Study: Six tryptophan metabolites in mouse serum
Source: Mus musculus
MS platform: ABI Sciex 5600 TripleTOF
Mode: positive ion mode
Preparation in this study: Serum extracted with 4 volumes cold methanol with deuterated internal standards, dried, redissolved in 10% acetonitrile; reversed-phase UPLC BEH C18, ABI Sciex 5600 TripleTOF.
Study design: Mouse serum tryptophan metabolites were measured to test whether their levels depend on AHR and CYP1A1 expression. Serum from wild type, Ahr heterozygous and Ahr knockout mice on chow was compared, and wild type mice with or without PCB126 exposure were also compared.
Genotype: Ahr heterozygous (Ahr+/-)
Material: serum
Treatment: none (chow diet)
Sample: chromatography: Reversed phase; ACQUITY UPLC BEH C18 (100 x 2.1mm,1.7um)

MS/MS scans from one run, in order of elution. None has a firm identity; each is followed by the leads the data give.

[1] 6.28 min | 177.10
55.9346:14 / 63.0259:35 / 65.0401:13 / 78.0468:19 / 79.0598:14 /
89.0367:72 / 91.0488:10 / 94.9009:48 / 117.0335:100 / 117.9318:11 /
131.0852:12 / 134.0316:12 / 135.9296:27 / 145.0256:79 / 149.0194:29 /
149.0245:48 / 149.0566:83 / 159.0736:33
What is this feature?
Likely inorganic or metal-containing ion. A better scan would help confirm this.

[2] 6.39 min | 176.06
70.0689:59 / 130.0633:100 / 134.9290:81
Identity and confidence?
Likely inorganic or metal-containing ion. A better scan would help confirm this.

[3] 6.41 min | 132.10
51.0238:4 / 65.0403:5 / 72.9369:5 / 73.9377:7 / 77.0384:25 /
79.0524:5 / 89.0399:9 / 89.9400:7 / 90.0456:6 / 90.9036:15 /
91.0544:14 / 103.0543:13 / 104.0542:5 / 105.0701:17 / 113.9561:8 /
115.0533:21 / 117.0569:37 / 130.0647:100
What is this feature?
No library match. No formula scored well.

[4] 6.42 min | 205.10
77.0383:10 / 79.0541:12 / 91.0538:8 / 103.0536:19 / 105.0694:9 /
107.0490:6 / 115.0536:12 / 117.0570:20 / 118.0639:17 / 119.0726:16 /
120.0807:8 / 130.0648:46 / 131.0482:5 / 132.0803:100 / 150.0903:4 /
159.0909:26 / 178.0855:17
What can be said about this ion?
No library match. No formula scored well. Fragments with one fitting formula: 105.0694 C8H9+, 91.0538 C7H7+, 79.0541 C6H7+, 77.0383 C6H5+.

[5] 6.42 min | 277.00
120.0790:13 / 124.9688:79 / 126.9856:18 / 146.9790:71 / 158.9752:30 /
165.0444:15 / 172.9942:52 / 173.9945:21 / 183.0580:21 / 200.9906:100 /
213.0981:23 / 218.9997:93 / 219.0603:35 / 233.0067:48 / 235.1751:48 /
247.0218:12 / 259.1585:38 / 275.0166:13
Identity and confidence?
Likely inorganic or metal-containing ion. A better scan would help confirm this.

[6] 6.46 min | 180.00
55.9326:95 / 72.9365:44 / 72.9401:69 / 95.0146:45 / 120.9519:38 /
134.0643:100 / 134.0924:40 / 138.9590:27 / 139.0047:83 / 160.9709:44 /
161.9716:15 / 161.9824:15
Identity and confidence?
Likely inorganic or metal-containing ion. A better scan would help confirm this.

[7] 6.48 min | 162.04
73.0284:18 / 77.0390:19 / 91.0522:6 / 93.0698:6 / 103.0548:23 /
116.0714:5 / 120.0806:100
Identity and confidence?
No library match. No formula scored well. Fragments with one fitting formula: 73.0284 C3H5O2+.

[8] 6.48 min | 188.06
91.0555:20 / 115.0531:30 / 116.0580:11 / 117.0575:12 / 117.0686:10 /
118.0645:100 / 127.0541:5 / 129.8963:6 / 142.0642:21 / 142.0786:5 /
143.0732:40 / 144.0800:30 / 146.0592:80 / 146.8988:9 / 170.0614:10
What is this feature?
Likely inorganic or metal-containing ion. A better scan would help confirm this.

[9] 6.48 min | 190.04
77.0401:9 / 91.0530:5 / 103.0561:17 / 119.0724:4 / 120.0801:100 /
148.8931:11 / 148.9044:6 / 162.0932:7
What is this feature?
Likely inorganic or metal-containing ion. A better scan would help confirm this.

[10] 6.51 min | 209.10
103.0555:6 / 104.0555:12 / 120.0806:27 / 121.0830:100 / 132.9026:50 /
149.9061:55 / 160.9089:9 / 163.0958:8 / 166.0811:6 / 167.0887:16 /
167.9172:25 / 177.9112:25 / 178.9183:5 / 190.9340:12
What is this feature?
Likely inorganic or metal-containing ion. A better scan would help confirm this. The spectrum may be mixed.

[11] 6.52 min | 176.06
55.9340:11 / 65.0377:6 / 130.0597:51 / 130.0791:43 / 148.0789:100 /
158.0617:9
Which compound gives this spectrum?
Likely inorganic or metal-containing ion. A better scan would help confirm this.

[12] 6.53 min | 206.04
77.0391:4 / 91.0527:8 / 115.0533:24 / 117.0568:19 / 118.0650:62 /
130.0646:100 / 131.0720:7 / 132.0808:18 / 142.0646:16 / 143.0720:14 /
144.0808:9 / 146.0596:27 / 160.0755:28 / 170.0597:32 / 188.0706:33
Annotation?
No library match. No formula scored well. Fragments with one fitting formula: 118.0650 C8H8N+.

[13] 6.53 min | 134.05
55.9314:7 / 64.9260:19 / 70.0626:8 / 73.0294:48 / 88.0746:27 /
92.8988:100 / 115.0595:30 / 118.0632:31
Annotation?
Likely inorganic or metal-containing ion. A better scan would help confirm this.

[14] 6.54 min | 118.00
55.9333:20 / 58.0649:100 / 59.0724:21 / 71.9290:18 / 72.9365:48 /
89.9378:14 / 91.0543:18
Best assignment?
Likely inorganic or metal-containing ion.

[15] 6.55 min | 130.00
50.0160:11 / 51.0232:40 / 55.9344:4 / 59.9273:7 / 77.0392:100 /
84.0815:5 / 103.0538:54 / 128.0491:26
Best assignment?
Likely inorganic or metal-containing ion. A better scan would help confirm this.

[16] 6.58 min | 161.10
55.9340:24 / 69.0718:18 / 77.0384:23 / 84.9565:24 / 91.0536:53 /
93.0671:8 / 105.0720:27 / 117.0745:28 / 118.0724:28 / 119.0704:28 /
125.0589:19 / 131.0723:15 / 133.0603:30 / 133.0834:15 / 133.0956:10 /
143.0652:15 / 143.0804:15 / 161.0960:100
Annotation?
Likely inorganic or metal-containing ion. A better scan would help confirm this.

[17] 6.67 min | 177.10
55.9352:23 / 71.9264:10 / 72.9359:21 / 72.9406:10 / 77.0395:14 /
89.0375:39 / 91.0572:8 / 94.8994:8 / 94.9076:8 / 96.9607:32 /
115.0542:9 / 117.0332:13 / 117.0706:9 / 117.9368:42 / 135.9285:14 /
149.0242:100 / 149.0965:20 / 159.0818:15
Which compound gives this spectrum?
Likely inorganic or metal-containing ion. A better scan would help confirm this.

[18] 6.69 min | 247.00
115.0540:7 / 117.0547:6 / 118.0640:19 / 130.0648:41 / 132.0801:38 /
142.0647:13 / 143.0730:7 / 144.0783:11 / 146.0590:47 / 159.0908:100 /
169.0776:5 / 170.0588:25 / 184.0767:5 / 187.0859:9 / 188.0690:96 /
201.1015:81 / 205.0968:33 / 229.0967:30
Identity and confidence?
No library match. No formula scored well.

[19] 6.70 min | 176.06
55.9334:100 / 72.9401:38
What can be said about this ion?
Likely inorganic or metal-containing ion. A better scan would help confirm this.

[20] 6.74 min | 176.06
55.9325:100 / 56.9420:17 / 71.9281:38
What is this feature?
Likely inorganic or metal-containing ion. A better scan would help confirm this.

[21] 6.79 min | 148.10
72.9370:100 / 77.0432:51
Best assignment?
Likely inorganic or metal-containing ion. A better scan would help confirm this.

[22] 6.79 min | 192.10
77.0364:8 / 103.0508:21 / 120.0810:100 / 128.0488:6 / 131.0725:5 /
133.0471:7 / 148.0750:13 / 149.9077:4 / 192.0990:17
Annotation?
Likely inorganic or metal-containing ion. A better scan would help confirm this.

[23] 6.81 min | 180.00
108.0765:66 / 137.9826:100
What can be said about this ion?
Likely inorganic or metal-containing ion. A better scan would help confirm this.

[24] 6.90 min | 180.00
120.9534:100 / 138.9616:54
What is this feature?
Likely inorganic or metal-containing ion. A better scan would help confirm this.

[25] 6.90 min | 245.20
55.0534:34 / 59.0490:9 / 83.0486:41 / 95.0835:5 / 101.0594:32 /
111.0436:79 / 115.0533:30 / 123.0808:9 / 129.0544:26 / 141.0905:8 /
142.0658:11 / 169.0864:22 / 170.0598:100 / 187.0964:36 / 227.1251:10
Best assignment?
Likely inorganic or metal-containing ion. A better scan would help confirm this.
